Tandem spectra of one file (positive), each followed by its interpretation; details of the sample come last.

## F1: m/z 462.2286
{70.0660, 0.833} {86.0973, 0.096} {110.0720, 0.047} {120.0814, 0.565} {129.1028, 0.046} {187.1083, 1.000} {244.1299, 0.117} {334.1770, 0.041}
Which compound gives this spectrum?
Fragments with one fitting formula: 120.0814 C8H10N+, 86.0973 C5H12N+, 70.0660 C4H8N+. Commonly read as 120.0814 (phenylalanine immonium), 70.0660 (proline immonium), though other structures fit. tR 204 s.

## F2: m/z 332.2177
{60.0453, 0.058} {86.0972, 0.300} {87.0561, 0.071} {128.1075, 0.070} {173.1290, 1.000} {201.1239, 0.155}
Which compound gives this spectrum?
Tentatively Ser-Ile-Leu, CCC(C)C(NC(=O)C(N)CO)C(=O)NC(CC(C)C)C(=O)O or a related isomer (C15H29N3O5, [M+H]+). Class: Carboxylic acids and derivatives. (p = 0.51). tR 210 s.
Annotated peaks: 201.1239 = C9H17N2O3+; 173.1290 = C8H17N2O2+; 128.1075 = C7H14NO+; 87.0561 = C3H7N2O+; 86.0972 = C5H12N+; 60.0453 = C2H6NO+
Chance of each structure for C15H29N3O5 [M+H]+: Ser-Ile-Ile, CCC(C)C(NC(=O)C(NC(=O)C(N)CO)C(C)CC)C(=O)O (0.16); Ser-Ile-Leu, CCC(C)C(NC(=O)C(N)CO)C(=O)NC(CC(C)C)C(=O)O (0.10); Ser-Leu-Leu, CC(C)CC(NC(=O)C(CC(C)C)NC(=O)C(N)CO)C(=O)O (0.04); Ser-Leu-Ile, CCC(C)C(NC(=O)C(CC(C)C)NC(=O)C(N)CO)C(=O)O (0.04); none of these (0.66)

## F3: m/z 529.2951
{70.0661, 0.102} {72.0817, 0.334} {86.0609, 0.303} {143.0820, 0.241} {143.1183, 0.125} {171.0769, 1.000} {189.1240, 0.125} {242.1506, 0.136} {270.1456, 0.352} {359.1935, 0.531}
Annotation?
Ion C23H41N6O8+, likely [M+H]+ of C23H40N6O8; structure open. A better scan would help confirm this. (p = 0.84). tR 211 s.
Annotated peaks: 359.1935 = C15H27N4O6+; 270.1456 = C12H20N3O4+; 242.1506 = C11H20N3O3+; 189.1240 = C8H17N2O3+; 171.0769 = C7H11N2O3+; 143.1183 = C7H15N2O+; 143.0820 = C6H11N2O2+; 86.0609 = C4H8NO+; 72.0817 = C4H10N+; 70.0661 = C4H8N+

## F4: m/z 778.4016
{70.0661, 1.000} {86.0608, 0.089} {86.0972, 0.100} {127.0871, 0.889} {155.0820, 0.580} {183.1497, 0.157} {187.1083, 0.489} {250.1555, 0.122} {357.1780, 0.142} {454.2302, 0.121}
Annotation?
Fragments with one fitting formula: 86.0972 C5H12N+, 86.0608 C4H8NO+, 70.0661 C4H8N+. Commonly read as 70.0661 (proline immonium), though other structures fit. tR 216 s.

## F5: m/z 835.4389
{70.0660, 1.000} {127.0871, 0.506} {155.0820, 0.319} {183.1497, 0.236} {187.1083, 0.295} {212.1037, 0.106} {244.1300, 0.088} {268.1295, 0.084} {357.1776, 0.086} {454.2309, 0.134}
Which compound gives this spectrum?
Ion C37H59N10O12+, likely [M+H]+ of C37H58N10O12; structure open. (p = 0.75). tR 220 s.
Annotated peaks: 212.1037 = C9H14N3O3+; 187.1083 = C8H15N2O3+; 183.1497 = C10H19N2O+; 155.0820 = C7H11N2O2+; 127.0871 = C6H11N2O+; 70.0660 = C4H8N+

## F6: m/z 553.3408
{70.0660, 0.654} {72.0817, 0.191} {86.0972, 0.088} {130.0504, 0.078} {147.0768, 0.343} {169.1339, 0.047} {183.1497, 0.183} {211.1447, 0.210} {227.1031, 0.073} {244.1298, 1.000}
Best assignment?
Tentatively CC(C)CC(N)C(=O)N1CCCC1C(=O)NC(C(=O)N1CCCC1C(=O)NC(CCC(N)=O)C(=O)O)C(C)C or a related isomer (C26H44N6O7, [M+H]+). (p = 0.55). tR 220 s.
Annotated peaks: 244.1298 = C10H18N3O4+; 227.1031 = C10H15N2O4+; 211.1447 = C11H19N2O2+; 183.1497 = C10H19N2O+; 169.1339 = C9H17N2O+; 147.0768 = C5H11N2O3+; 130.0504 = C5H8NO3+; 86.0972 = C5H12N+; 72.0817 = C4H10N+; 70.0660 = C4H8N+
Chance of each structure for C26H44N6O7 [M+H]+: CC(C)CC(N)C(=O)N1CCCC1C(=O)NC(C(=O)N1CCCC1C(=O)NC(CCC(N)=O)C(=O)O)C(C)C (0.55); none of these (0.45)

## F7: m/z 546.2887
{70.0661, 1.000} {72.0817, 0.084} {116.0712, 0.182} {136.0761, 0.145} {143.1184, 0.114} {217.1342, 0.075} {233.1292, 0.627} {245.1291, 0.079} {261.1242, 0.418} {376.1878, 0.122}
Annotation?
Tentatively CC(N)C(=O)NC(C(=O)N1CCCC1C(=O)NC(Cc1ccc(O)cc1)C(=O)N1CCCC1C(=O)O)C(C)C or a related isomer (C27H39N5O7, [M+H]+). (p = 0.58). tR 234 s.
Annotated peaks: 376.1878 = C19H26N3O5+; 261.1242 = C14H17N2O3+; 245.1291 = C14H17N2O2+; 233.1292 = C13H17N2O2+; 217.1342 = C13H17N2O+; 143.1184 = C7H15N2O+; 136.0761 = C8H10NO+; 116.0712 = C5H10NO2+; 72.0817 = C4H10N+; 70.0661 = C4H8N+
Chance of each structure for C27H39N5O7 [M+H]+: CC(N)C(=O)NC(C(=O)N1CCCC1C(=O)NC(Cc1ccc(O)cc1)C(=O)N1CCCC1C(=O)O)C(C)C (0.58); none of these (0.42)

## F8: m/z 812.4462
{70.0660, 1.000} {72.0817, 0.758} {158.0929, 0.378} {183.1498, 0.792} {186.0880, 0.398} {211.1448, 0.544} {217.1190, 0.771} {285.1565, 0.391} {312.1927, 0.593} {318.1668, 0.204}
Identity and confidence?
Tentative composition C36H62N9O12+. (p = 0.74). tR 240 s.
Annotated peaks: 211.1448 = C11H19N2O2+; 186.0880 = C7H12N3O3+; 183.1498 = C10H19N2O+; 158.0929 = C6H12N3O2+; 72.0817 = C4H10N+; 70.0660 = C4H8N+

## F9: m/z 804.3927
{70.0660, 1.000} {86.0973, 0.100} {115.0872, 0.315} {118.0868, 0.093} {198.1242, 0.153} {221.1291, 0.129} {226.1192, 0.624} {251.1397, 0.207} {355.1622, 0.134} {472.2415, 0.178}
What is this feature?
Fragments with one fitting formula: 118.0868 C5H12NO2+, 115.0872 C5H11N2O+, 86.0973 C5H12N+, 70.0660 C4H8N+. Commonly read as 70.0660 (proline immonium), though other structures fit. tR 249 s.

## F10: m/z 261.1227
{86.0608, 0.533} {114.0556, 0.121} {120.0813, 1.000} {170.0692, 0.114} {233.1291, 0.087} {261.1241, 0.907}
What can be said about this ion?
[M+H]+ of C14H16N2O3, probably cyclo(Phe-4-Hyp), O=C1C(Cc2ccccc2)N=C(O)C2CC(O)CN12. Class: Carboxylic acids and derivatives. (p = 0.73). tR 250 s.
Annotated peaks: 261.1241 = C14H17N2O3+ precursor; 233.1291 = C13H17N2O2+ loss of CO; 170.0692 = C7H10N2O3+•; 120.0813 = C8H10N+ phenylalanine immonium; 114.0556 = C5H8NO2+; 86.0608 = C4H8NO+
Chance of each structure for C14H16N2O3 [M+H]+: cyclo(Phe-4-Hyp), O=C1C(Cc2ccccc2)N=C(O)C2CC(O)CN12 (0.73); cyclo(-L-Phe-D-6-Hyp), O=C1C(Cc2ccccc2)N=C(O)C2(O)CCCN12 (0.10); none of these (0.17)

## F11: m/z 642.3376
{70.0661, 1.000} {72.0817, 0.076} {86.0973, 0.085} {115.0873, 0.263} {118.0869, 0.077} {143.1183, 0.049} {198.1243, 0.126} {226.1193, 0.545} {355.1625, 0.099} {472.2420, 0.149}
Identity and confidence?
Fragments with one fitting formula: 118.0869 C5H12NO2+, 115.0873 C5H11N2O+, 86.0973 C5H12N+, 72.0817 C4H10N+, 70.0661 C4H8N+. Commonly read as 70.0661 (proline immonium), though other structures fit. tR 251 s.

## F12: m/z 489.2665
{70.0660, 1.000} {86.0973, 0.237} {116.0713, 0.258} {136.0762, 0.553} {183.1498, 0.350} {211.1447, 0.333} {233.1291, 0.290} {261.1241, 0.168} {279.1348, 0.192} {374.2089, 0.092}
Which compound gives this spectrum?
Tentatively CC(C)CC(N)C(=O)N1CCCC1C(=O)NC(Cc1ccc(O)cc1)C(=O)N1CCCC1C(=O)O or a related isomer (C25H36N4O6, [M+H]+). (p = 0.67). tR 264 s.
Annotated peaks: 374.2089 = C20H28N3O4+; 279.1348 = C14H19N2O4+; 261.1241 = C14H17N2O3+; 233.1291 = C13H17N2O2+; 211.1447 = C11H19N2O2+; 183.1498 = C10H19N2O+; 136.0762 = C8H10NO+; 116.0713 = C5H10NO2+; 86.0973 = C5H12N+; 70.0660 = C4H8N+
Chance of each structure for C25H36N4O6 [M+H]+: CC(C)CC(N)C(=O)N1CCCC1C(=O)NC(Cc1ccc(O)cc1)C(=O)N1CCCC1C(=O)O (0.67); CCC(C)C(N)C(=O)N1CCCC1C(=O)NC(Cc1ccc(O)cc1)C(=O)N1CCCC1C(=O)O (in silico) (0.04); none of these (0.29)

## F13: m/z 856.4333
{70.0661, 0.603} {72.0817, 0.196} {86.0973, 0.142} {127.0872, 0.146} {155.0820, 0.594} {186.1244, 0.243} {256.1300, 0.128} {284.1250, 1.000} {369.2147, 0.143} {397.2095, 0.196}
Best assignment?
Fragments with one fitting formula: 86.0973 C5H12N+, 72.0817 C4H10N+, 70.0661 C4H8N+. Commonly read as 70.0661 (proline immonium), though other structures fit. tR 268 s.

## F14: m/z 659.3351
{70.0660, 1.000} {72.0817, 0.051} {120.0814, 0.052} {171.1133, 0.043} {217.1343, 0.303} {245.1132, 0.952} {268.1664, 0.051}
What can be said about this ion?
Likely CC(NC(=O)C(N)C(C)C)C(=O)N1CCCC1C(=O)NC(Cc1ccccc1)C(=O)N1CCCC1C(=O)NC(CCC(=O)O)C(=O)O or a close isomer (C32H46N6O9, [M+H]+). Class: Carboxylic acids and derivatives. (p = 0.74). tR 270 s.
Annotated peaks: 268.1664 = C13H22N3O3+; 245.1132 = C10H17N2O5+; 217.1343 = C13H17N2O+; 171.1133 = C8H15N2O2+; 120.0814 = C8H10N+; 72.0817 = C4H10N+; 70.0660 = C4H8N+
Chance of each structure for C32H46N6O9 [M+H]+: CC(NC(=O)C(N)C(C)C)C(=O)N1CCCC1C(=O)NC(Cc1ccccc1)C(=O)N1CCCC1C(=O)NC(CCC(=O)O)C(=O)O (0.74); none of these (0.26)

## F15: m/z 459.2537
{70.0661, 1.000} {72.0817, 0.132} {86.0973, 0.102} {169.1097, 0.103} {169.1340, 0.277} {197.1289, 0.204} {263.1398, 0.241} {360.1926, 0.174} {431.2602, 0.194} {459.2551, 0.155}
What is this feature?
Losses from the precursor: CO to 431.2602. Fragments with one fitting formula: 86.0973 C5H12N+, 72.0817 C4H10N+, 70.0661 C4H8N+. Commonly read as 70.0661 (proline immonium), though other structures fit. tR 276 s.

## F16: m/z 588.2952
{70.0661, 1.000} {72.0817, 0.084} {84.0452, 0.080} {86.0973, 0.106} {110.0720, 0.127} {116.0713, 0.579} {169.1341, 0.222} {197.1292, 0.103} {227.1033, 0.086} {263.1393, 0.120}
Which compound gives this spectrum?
Fragments with one fitting formula: 116.0713 C5H10NO2+, 86.0973 C5H12N+, 84.0452 C4H6NO+, 72.0817 C4H10N+, 70.0661 C4H8N+. Commonly read as 70.0661 (proline immonium), though other structures fit. tR 280 s.

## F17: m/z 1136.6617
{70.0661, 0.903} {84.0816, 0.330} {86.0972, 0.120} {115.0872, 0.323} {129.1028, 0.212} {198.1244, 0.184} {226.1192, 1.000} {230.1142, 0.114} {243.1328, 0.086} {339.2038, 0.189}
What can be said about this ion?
Fragments with one fitting formula: 115.0872 C5H11N2O+, 86.0972 C5H12N+, 84.0816 C5H10N+, 70.0661 C4H8N+. Commonly read as 84.0816 (lysine or pipecolate immonium), 70.0661 (proline immonium), though other structures fit. tR 293 s.

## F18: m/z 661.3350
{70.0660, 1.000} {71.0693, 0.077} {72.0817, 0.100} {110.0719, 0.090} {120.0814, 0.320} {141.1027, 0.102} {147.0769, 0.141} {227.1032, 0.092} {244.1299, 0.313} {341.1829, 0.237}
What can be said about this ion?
Tentative composition C30H45N8O9+. (p = 0.53). tR 307 s.
Annotated peaks: 147.0769 = C5H11N2O3+; 141.1027 = C7H13N2O+; 120.0814 = C8H10N+; 110.0719 = C5H8N3+; 72.0817 = C4H10N+; 70.0660 = C4H8N+

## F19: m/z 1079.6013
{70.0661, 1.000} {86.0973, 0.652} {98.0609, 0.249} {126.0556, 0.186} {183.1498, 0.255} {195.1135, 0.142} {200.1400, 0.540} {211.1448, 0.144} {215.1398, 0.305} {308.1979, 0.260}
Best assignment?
Tentatively CCC(C)C(NC(=O)C(N)CC(N)=O)C(=O)N1CCCC1C(=O)N1CCCC1C(=O)NC(CC(C)C)C(=O)NC(C(=O)NC(CCC(N)=O)C(=O)NC(C(=O)N1CCCC1C(=O)NC(C(=O)O)C(C)C)C(C)O)C(C)O or a related isomer (C49H82N12O15, [M+H]+). (p = 0.52). tR 323 s.
Annotated peaks: 308.1979 = C16H26N3O3+; 215.1398 = C10H19N2O3+; 211.1448 = C11H19N2O2+; 200.1400 = C9H18N3O2+; 195.1135 = C10H15N2O2+; 183.1498 = C10H19N2O+; 126.0556 = C6H8NO2+; 98.0609 = C5H8NO+; 86.0973 = C5H12N+; 70.0661 = C4H8N+
Chance of each structure for C49H82N12O15 [M+H]+: CCC(C)C(NC(=O)C(N)CC(N)=O)C(=O)N1CCCC1C(=O)N1CCCC1C(=O)NC(CC(C)C)C(=O)NC(C(=O)NC(CCC(N)=O)C(=O)NC(C(=O)N1CCCC1C(=O)NC(C(=O)O)C(C)C)C(C)O)C(C)O (0.25); none of these (0.75)

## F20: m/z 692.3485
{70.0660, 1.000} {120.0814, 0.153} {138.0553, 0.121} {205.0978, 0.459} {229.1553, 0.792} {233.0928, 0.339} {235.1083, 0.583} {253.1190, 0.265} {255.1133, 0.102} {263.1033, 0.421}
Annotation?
Ion C33H50N5O11+, likely [M+H]+ of C33H49N5O11; structure open. A better scan would help confirm this. (p = 0.72). tR 324 s.
Annotated peaks: 263.1033 = C13H15N2O4+; 255.1133 = C15H15N2O2+; 253.1190 = C12H17N2O4+; 235.1083 = C12H15N2O3+; 233.0928 = C12H13N2O3+; 229.1553 = C11H21N2O3+; 205.0978 = C11H13N2O2+; 138.0553 = C7H8NO2+; 120.0814 = C8H10N+; 70.0660 = C4H8N+

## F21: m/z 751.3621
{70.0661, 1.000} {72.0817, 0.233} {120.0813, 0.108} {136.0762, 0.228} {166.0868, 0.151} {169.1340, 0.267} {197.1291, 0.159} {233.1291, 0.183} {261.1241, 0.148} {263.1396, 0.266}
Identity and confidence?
Tentatively CC(C)C(NC(=O)C1CCCN1C(=O)C(N)Cc1ccc(O)cc1)C(=O)NC(CCC(=O)O)C(=O)N1CCCC1C(=O)NC(Cc1ccccc1)C(=O)O or a related isomer (C38H50N6O10, [M+H]+). (p = 0.63). tR 328 s.
Annotated peaks: 263.1396 = C14H19N2O3+; 261.1241 = C14H17N2O3+; 233.1291 = C13H17N2O2+; 197.1291 = C10H17N2O2+; 169.1340 = C9H17N2O+; 166.0868 = C9H12NO2+; 136.0762 = C8H10NO+; 120.0813 = C8H10N+; 72.0817 = C4H10N+; 70.0661 = C4H8N+
Chance of each structure for C38H50N6O10 [M+H]+: CC(C)C(NC(=O)C1CCCN1C(=O)C(N)Cc1ccc(O)cc1)C(=O)NC(CCC(=O)O)C(=O)N1CCCC1C(=O)NC(Cc1ccccc1)C(=O)O (0.63); none of these (0.37)

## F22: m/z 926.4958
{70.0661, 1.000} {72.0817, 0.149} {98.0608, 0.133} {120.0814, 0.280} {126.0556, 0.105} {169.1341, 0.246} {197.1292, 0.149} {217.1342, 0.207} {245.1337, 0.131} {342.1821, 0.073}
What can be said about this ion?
Tentatively CCC(C)C(NC(=O)C(Cc1ccccc1)NC(=O)C1CCCN1C(=O)C1CCCN1C(=O)C(N)C(C)C)C(=O)NC(CCC(N)=O)C(=O)N1CCCC1C(=O)NC(CCC(=O)O)C(=O)O or a related isomer (C45H67N9O12, [M+H]+). (p = 0.52). tR 332 s.
Annotated peaks: 217.1342 = C13H17N2O+; 197.1292 = C10H17N2O2+; 169.1341 = C9H17N2O+; 126.0556 = C6H8NO2+; 120.0814 = C8H10N+; 98.0608 = C5H8NO+; 72.0817 = C4H10N+; 70.0661 = C4H8N+
Chance of each structure for C45H67N9O12 [M+H]+: CCC(C)C(NC(=O)C(Cc1ccccc1)NC(=O)C1CCCN1C(=O)C1CCCN1C(=O)C(N)C(C)C)C(=O)NC(CCC(N)=O)C(=O)N1CCCC1C(=O)NC(CCC(=O)O)C(=O)O (0.15); CC(C)CC(NC(=O)C(Cc1ccccc1)NC(=O)C1CCCN1C(=O)C1CCCN1C(=O)C(N)C(C)C)C(=O)NC(CCC(N)=O)C(=O)N1CCCC1C(=O)NC(CCC(=O)O)C(=O)O (in silico) (0.04); none of these (0.81)

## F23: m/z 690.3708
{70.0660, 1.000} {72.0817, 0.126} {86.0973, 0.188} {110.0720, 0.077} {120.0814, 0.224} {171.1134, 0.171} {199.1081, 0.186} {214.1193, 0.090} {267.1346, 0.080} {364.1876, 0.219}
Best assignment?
Fragments with one fitting formula: 120.0814 C8H10N+, 86.0973 C5H12N+, 72.0817 C4H10N+, 70.0660 C4H8N+. Commonly read as 120.0814 (phenylalanine immonium), 86.0973 (leucine or isoleucine immonium), 70.0660 (proline immonium), though other structures fit. tR 336 s.

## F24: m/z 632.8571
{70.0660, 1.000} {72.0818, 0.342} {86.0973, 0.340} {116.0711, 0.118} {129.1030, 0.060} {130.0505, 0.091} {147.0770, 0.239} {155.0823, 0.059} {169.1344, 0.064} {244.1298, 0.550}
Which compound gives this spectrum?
Fragments with one fitting formula: 130.0505 C5H8NO3+, 116.0711 C5H10NO2+, 86.0973 C5H12N+, 72.0818 C4H10N+, 70.0660 C4H8N+. Commonly read as 86.0973 (leucine or isoleucine immonium), 70.0660 (proline immonium), though other structures fit. tR 337 s.

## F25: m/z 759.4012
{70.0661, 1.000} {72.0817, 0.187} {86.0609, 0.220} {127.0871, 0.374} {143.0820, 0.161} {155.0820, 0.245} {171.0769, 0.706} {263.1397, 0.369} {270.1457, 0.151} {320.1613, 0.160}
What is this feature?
Fragments with one fitting formula: 86.0609 C4H8NO+, 72.0817 C4H10N+, 70.0661 C4H8N+. Commonly read as 70.0661 (proline immonium), though other structures fit. tR 338 s.

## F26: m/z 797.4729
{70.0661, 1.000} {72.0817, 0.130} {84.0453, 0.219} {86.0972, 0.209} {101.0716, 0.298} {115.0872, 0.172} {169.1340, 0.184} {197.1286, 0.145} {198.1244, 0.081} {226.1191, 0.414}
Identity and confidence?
Tentative composition C37H65N8O11+. A better scan would help confirm this. (p = 0.83). tR 339 s.
Annotated peaks: 226.1191 = C10H16N3O3+; 198.1244 = C9H16N3O2+; 197.1286 = C10H17N2O2+; 169.1340 = C9H17N2O+; 115.0872 = C5H11N2O+; 101.0716 = C4H9N2O+; 86.0972 = C5H12N+; 84.0453 = C4H6NO+; 72.0817 = C4H10N+; 70.0661 = C4H8N+

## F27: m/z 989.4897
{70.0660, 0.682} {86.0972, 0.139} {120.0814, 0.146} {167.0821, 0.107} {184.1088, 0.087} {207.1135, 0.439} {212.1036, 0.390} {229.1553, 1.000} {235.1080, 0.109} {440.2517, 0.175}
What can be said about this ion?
Tentative composition C45H69N10O15+. (p = 0.81). tR 343 s.
Annotated peaks: 235.1080 = C12H15N2O3+; 229.1553 = C11H21N2O3+; 212.1036 = C9H14N3O3+; 207.1135 = C11H15N2O2+; 184.1088 = C8H14N3O2+; 167.0821 = C8H11N2O2+; 120.0814 = C8H10N+; 86.0972 = C5H12N+; 70.0660 = C4H8N+

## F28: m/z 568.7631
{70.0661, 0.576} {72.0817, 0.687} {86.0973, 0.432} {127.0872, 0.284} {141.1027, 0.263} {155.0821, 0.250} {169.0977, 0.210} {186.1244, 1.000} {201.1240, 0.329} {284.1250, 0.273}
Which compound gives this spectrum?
Fragments with one fitting formula: 86.0973 C5H12N+, 72.0817 C4H10N+, 70.0661 C4H8N+. Commonly read as 86.0973 (leucine or isoleucine immonium), 70.0661 (proline immonium), though other structures fit. tR 350 s.

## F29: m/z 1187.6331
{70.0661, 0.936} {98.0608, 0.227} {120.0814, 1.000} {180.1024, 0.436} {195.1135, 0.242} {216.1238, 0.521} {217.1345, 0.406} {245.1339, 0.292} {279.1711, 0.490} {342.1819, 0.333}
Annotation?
Fragments with one fitting formula: 120.0814 C8H10N+, 70.0661 C4H8N+. Commonly read as 120.0814 (phenylalanine immonium), 70.0661 (proline immonium), though other structures fit. tR 351 s.

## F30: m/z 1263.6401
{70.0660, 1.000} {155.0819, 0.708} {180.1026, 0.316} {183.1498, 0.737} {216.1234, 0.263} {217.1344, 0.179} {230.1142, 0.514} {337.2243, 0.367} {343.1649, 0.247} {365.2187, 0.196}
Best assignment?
Fragments with one fitting formula: 70.0660 C4H8N+. Commonly read as 70.0660 (proline immonium), though other structures fit. tR 352 s.

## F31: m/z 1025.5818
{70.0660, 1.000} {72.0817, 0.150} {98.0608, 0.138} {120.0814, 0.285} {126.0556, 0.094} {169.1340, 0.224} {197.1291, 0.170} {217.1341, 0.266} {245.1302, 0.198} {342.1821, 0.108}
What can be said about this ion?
Fragments with one fitting formula: 120.0814 C8H10N+, 72.0817 C4H10N+, 70.0660 C4H8N+. Commonly read as 120.0814 (phenylalanine immonium), 70.0660 (proline immonium), though other structures fit. tR 361 s.

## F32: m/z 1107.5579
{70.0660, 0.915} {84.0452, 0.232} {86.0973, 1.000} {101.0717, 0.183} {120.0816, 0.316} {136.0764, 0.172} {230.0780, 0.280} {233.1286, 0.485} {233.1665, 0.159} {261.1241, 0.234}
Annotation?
Tentative composition C53H76N11O15+. The selected precursor is its M+1 isotope peak. (p = 0.68). tR 365 s.

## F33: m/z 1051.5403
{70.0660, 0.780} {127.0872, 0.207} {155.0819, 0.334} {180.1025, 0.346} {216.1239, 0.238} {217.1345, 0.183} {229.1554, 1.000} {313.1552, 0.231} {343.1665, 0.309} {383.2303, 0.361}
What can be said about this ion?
Tentative composition C52H75N8O15+. (p = 0.81). tR 370 s.
Annotated peaks: 229.1554 = C11H21N2O3+; 217.1345 = C13H17N2O+; 180.1025 = C10H14NO2+; 155.0819 = C7H11N2O2+; 127.0872 = C6H11N2O+; 70.0660 = C4H8N+

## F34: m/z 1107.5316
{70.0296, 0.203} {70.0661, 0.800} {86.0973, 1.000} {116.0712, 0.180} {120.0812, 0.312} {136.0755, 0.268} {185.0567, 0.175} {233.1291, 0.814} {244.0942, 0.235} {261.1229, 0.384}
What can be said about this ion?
Fragments with one fitting formula: 120.0812 C8H10N+, 116.0712 C5H10NO2+, 86.0973 C5H12N+, 70.0661 C4H8N+, 70.0296 C3H4NO+. Commonly read as 120.0812 (phenylalanine immonium), 86.0973 (leucine or isoleucine immonium), 70.0661 (proline immonium), though other structures fit. tR 372 s.

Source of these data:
Organism: Akkermansia muciniphila
MS platform: Q Exactive
Preparation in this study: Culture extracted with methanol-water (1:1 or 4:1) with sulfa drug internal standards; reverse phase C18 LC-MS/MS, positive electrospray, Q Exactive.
Sample: time: 6 h; strain: ATCC BAA-835; treatment: chemical mixture added; method: C18 reverse phase, positive ESI, Q Exactive; extract: methanol-water 1:1
Title: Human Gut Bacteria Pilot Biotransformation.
Tags: biotransformation, hamburger
